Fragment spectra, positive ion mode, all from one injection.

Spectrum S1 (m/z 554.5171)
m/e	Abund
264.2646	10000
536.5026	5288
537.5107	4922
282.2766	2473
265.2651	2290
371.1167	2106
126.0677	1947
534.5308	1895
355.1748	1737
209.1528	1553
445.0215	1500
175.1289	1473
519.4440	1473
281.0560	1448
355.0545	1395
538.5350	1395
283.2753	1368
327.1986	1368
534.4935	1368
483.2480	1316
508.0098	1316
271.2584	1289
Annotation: Best ion formula, uncertain: C34H68NO4+. Some main peaks are unassigned, so the spectrum may be mixed. Retention 9.6 min.

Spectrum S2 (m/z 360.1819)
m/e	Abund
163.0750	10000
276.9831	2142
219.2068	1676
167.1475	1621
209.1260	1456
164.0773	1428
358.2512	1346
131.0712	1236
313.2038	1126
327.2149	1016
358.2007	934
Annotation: Best ion formula, uncertain: C20H26NO5+. This ion alone may not settle the call. Confidence 0.71. Retention 9.6 min.
Fragment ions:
131.0712 C6H11O3+
163.0750 C10H11O2+

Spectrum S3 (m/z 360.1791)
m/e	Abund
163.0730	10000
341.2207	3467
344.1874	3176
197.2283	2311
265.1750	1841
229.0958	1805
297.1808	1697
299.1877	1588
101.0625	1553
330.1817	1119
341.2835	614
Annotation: Best ion formula, uncertain: C20H26NO5+. This ion alone may not settle the call. Some main peaks are unassigned, so the spectrum may be mixed. Retention 9.7 min.

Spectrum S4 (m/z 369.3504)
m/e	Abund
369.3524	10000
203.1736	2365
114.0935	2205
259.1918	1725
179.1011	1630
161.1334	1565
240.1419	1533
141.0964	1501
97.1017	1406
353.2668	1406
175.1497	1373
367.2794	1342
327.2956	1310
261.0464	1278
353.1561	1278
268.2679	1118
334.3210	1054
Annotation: Ion formula C27H45+; adduct and structure open. A better scan would help confirm this. Some main peaks are unassigned, so the spectrum may be mixed. Retention 9.7 min.

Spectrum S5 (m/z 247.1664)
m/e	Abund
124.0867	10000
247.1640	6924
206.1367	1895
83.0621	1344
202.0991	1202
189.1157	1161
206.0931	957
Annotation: Best ion formula, uncertain: C12H19N6+. A better scan would help confirm this. Confidence 0.90. Retention 9.9 min.
Fragment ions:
124.0867 C6H10N3+
247.1640 C12H19N6+ (precursor)

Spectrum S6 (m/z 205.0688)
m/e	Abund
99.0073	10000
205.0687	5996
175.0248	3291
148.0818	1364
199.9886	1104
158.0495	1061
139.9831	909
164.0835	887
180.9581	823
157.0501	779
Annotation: Low-mass fragments fit 99.0073 C4H3O3+. Tentative formulas, best first: C8H13O6+, score 0.33. Retention 10.0 min.

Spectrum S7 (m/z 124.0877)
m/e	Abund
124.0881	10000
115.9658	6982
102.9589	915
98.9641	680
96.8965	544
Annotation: Best ion formula, uncertain: C6H10N3+. A better scan would help confirm this. Retention 10.0 min.

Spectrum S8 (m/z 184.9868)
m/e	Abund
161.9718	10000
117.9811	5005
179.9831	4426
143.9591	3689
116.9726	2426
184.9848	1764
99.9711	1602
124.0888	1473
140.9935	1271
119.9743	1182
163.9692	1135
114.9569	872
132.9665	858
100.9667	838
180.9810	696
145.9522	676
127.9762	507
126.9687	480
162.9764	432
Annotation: Reads as inorganic or metal-containing ion. Confidence 0.80. Retention 10.0 min.

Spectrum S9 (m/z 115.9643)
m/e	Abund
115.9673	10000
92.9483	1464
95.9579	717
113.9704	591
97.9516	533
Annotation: Reads as inorganic or metal-containing ion. A better scan would help confirm this. Confidence 0.74. Retention 10.0 min.

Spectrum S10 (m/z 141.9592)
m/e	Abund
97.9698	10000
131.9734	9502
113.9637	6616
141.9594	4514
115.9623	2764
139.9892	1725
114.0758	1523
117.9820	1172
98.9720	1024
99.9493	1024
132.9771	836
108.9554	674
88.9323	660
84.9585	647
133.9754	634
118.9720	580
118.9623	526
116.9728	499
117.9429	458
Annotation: Reads as inorganic or metal-containing ion. Confidence 0.80. Retention 10.0 min.

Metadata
Source: Homo sapiens
Mass spectrometer: maXis
Preparation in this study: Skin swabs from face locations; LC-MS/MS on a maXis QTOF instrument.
Time: day 1, 24 hours after first use
Treatment: Colgate facial cleanser
Material: facial skin swab
Study: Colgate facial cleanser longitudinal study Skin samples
